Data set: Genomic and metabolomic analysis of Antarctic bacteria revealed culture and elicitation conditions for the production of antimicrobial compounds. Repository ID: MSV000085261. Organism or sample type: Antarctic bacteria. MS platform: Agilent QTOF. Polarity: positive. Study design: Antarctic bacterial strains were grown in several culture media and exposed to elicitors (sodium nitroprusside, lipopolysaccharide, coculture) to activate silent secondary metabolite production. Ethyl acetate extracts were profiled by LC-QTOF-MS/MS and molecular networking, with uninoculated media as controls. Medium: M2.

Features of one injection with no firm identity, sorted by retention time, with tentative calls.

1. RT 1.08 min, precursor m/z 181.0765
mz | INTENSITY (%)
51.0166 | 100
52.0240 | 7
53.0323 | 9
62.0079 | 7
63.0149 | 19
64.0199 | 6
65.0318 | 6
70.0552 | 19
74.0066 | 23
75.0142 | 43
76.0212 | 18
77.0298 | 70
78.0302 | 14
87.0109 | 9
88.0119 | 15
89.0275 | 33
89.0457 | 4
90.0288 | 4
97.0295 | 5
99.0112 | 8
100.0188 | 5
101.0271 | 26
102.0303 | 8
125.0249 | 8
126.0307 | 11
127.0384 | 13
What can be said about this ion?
Composition C12H9N2+; not identified further. A better scan would help confirm this. Some main peaks are unassigned, so the spectrum may be mixed.

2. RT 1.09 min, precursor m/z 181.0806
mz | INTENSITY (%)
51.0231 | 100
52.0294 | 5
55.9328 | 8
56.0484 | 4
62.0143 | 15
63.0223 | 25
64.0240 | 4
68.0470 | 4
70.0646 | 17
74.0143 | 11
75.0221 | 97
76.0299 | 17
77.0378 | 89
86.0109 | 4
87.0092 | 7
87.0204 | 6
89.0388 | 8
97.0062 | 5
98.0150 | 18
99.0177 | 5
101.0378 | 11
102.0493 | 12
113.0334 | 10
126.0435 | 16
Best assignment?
Small ions: 89.0388 C7H5+, 70.0646 C4H8N+, 51.0231 C4H3+.

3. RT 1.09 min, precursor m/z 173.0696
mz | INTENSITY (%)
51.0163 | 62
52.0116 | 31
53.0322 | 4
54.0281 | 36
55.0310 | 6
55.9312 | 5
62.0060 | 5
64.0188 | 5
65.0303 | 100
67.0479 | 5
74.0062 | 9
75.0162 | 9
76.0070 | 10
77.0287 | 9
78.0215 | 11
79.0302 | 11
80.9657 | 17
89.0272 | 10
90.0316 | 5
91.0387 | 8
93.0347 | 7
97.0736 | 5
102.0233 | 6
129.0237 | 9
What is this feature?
Composition C10H9N2O+; not identified further. A better scan would help confirm this. Some main peaks are unassigned, so the spectrum may be mixed.

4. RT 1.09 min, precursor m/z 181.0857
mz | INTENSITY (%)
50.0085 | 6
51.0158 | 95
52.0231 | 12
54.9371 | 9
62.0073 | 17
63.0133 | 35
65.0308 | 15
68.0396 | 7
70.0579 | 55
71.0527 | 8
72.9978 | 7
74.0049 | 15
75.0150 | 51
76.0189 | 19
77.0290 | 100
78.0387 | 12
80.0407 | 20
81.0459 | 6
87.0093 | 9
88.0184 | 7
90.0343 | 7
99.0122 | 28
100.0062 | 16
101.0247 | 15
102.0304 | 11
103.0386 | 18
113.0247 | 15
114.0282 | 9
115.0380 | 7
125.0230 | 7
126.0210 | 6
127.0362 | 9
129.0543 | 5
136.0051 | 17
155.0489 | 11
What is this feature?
Ion formula probably C10H13O3+. A better scan would help confirm this. Some main peaks are unassigned, so the spectrum may be mixed.

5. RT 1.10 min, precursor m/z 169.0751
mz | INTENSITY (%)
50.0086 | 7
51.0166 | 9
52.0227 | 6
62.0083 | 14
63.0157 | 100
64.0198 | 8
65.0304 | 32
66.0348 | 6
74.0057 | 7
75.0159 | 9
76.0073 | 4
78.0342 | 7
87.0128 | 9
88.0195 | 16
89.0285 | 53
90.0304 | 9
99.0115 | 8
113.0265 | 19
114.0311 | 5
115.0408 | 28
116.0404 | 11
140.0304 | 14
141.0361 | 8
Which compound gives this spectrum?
Composition C11H9N2+; not identified further. A better scan would help confirm this. Some main peaks are unassigned, so the spectrum may be mixed.

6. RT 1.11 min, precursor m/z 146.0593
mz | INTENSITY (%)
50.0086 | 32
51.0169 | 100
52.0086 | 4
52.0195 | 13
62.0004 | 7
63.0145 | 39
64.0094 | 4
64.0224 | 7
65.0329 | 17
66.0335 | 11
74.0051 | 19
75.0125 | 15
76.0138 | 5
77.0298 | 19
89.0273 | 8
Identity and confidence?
Composition C9H8NO+; not identified further. Some main peaks are unassigned, so the spectrum may be mixed.

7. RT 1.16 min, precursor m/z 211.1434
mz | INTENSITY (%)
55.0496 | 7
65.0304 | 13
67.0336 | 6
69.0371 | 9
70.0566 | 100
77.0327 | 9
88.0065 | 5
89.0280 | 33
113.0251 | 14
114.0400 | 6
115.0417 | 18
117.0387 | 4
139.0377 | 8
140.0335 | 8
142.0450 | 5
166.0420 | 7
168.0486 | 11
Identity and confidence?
Ion formula probably C11H19N2O2+. A better scan would help confirm this. Some main peaks are unassigned, so the spectrum may be mixed.

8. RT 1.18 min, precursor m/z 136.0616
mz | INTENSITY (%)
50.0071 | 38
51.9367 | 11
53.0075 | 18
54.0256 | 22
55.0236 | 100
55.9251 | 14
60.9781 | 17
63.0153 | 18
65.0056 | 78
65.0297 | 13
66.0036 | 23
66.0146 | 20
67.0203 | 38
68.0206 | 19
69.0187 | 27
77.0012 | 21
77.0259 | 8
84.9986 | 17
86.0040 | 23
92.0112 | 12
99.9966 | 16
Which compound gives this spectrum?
Ion formula probably C5H6N5+. A better scan would help confirm this. Some main peaks are unassigned, so the spectrum may be mixed.

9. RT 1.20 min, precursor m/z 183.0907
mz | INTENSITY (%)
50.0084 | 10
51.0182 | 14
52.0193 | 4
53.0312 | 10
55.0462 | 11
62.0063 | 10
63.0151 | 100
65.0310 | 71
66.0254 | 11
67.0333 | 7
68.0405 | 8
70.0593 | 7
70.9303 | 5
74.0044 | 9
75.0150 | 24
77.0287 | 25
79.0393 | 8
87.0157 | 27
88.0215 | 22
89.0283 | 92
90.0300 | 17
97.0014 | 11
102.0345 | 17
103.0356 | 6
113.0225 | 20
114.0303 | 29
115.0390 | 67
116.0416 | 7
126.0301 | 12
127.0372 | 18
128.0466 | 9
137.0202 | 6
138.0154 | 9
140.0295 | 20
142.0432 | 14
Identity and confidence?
Composition C12H11N2+; not identified further. A better scan would help confirm this. Some main peaks are unassigned, so the spectrum may be mixed.

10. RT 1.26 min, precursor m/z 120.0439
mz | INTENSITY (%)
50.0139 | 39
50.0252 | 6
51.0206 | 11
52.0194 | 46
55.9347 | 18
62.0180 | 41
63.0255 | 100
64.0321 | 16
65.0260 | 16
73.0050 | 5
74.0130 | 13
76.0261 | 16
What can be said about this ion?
Composition C7H6NO+; not identified further. A better scan would help confirm this. Some main peaks are unassigned, so the spectrum may be mixed.

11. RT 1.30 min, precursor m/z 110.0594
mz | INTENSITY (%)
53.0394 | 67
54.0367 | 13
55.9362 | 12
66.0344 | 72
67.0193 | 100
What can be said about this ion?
C6H8NO+; most likely C6H7NO as [M+H]+. No structure assigned. A better scan would help confirm this.

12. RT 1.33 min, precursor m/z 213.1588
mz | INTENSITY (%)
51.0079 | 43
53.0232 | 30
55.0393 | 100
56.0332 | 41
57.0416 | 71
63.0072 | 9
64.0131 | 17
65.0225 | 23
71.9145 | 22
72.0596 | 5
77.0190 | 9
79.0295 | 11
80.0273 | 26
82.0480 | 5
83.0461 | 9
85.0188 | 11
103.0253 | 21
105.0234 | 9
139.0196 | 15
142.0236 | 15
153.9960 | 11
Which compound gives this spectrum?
Ion formula probably C11H21N2O2+. A better scan would help confirm this. Some main peaks are unassigned, so the spectrum may be mixed.

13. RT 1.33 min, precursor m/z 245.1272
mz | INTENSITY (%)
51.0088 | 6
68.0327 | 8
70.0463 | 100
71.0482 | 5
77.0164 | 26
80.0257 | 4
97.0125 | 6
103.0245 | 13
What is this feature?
Ion formula probably C14H17N2O2+. A better scan would help confirm this. Some main peaks are unassigned, so the spectrum may be mixed.

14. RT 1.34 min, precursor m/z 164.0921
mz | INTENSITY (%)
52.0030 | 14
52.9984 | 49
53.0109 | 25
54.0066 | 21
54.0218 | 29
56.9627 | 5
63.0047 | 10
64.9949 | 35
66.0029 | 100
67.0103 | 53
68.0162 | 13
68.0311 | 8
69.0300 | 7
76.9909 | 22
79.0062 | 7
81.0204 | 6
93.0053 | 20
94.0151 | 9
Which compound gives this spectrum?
Composition C7H10N5+; not identified further. A better scan would help confirm this. Some main peaks are unassigned, so the spectrum may be mixed.

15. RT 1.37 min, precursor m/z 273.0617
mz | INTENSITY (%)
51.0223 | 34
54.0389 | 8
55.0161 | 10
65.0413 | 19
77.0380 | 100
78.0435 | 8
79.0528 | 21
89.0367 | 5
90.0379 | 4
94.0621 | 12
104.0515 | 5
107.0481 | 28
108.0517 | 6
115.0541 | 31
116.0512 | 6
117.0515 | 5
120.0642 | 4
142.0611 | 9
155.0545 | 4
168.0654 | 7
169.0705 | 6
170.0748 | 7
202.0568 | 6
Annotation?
Small ions: 115.0541 C9H7+, 55.0161 C3H3O+.
